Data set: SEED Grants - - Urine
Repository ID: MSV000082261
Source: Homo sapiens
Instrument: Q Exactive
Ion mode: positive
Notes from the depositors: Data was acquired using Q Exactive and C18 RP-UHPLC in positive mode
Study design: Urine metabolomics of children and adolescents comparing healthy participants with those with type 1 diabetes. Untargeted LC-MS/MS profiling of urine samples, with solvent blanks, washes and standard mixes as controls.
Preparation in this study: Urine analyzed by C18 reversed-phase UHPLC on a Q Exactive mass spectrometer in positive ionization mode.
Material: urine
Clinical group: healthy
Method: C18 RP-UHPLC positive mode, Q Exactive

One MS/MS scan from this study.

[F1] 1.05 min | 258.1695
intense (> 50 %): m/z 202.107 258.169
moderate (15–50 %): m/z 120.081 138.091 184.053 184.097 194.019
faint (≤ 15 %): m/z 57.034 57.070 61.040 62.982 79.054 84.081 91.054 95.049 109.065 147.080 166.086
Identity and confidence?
C13H24NO4+; most likely C13H23NO4 as [M+H]+. No structure assigned. Estimated probability 0.76.
Peak assignments: 258.169 C13H24NO4+ (precursor); 202.107 C9H16NO4+ (C4H8 lost); 184.097 C9H14NO3+ (C4H10O lost); 147.080 C10H11O+ (C3H13NO3 lost); 138.091 C8H12NO+ (C5H12O3 lost); 120.081 C8H10N+ (C5H14O4 lost); 109.065 C7H9O+ (C6H15NO3 lost); 95.049 C6H7O+ (C7H17NO3 lost); 91.054 C7H7+ (C6H17NO4 lost); 84.081 C5H10N+ (C8H14O4 lost); 79.054 C6H7+ (C7H17NO4 lost); 57.070 C4H9+; 57.034 C3H5O+
